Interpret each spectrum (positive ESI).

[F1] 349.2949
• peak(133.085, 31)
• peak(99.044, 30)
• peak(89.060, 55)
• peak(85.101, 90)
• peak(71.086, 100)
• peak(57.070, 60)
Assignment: [M+H]+ of C19H40O5; a weak lead is 2-[2-[2-(2-undecoxyethoxy)ethoxy]ethoxy]ethanol, CCCCCCCCCCCOCCOCCOCCOCCO or something close to it. Likely class: Organooxygen compounds. RT = 2.5 min Collision energy 30.
Candidates for C19H40O5 [M+H]+, with the chance of each: 0.70 2-[2-[2-(2-undecoxyethoxy)ethoxy]ethoxy]ethanol, CCCCCCCCCCCOCCOCCOCCOCCO | 0.30 other

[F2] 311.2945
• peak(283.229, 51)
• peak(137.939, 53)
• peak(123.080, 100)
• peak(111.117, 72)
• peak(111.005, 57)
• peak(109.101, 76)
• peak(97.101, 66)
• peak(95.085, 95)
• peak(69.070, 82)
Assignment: Peaks explained: 123.080 C8H11O+, 111.117 C8H15+, 109.101 C8H13+, 97.101 C7H13+, 95.085 C7H11+, 69.070 C5H9+. Ion C20H39O2+, likely [M+H]+ of C20H38O2; structure open. The spectrum may be mixed. RT = 2.5 min Collision energy 30.
Candidates for C20H38O2 [M+H]+, with the chance of each: 0.44 oleyl acetate, CCCCCCCCC=CCCCCCCCCOC(C)=O | 0.56 other

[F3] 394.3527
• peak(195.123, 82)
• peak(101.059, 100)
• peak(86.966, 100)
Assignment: Fragments: 195.123 C8H19O5+, 101.059 C5H9O2+. Ion formula probably C21H48NO5+. The spectrum may be mixed. RT = 2.5 min Collision energy 30.
Candidates for C21H44O5 [M+NH4]+, with the chance of each: 0.37 2-[2-[2-(2-tridecoxyethoxy)ethoxy]ethoxy]ethanol, CCCCCCCCCCCCCOCCOCCOCCOCCO | 0.63 other

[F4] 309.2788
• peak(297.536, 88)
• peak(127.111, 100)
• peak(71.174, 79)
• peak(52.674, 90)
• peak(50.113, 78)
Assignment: Ion formula probably C20H37O2+. A better scan would help confirm this. The spectrum may be mixed. RT = 2.5 min Collision energy 30.

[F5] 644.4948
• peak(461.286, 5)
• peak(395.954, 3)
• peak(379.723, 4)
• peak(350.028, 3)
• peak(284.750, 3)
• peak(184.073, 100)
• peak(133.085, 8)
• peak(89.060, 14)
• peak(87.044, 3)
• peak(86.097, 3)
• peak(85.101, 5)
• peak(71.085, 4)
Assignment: Low-mass fragments fit 133.085 C6H13O3+, 89.060 C4H9O2+. No formula scored well. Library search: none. RT = 2.5 min Collision energy 30.

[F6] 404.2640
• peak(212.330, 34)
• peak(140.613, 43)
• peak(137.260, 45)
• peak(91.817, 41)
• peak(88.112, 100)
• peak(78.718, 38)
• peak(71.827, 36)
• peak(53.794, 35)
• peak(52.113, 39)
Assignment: Ion formula probably C20H38NO7+. A better scan would help confirm this. Some main peaks are unassigned, so the spectrum may be mixed. The spectrum may be mixed. RT = 2.6 min Collision energy 30.

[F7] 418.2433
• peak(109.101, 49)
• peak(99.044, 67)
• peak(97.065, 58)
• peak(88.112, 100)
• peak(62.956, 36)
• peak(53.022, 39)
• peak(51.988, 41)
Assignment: Ion formula probably C20H36NO8+. A better scan would help confirm this. RT = 2.6 min Collision energy 30.

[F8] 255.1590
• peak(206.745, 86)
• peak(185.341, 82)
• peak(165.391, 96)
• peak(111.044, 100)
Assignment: Ion formula probably C14H23O4+. A better scan would help confirm this. Some main peaks are unassigned, so the spectrum may be mixed. The spectrum may be mixed. RT = 2.6 min Collision energy 30.

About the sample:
Species: Caenorhabditis elegans
Instrument: Thermo Orbitrap ID-X Tribrid
Material: whole worms (day 1 adults)
Genotype: wild type
Medium: NGM plates with OP50, 51 mM NaCl
Method: positive mode lipidomics, C18
Time: day 1 adult
Sample: sample source: C.Elegans tissue
Data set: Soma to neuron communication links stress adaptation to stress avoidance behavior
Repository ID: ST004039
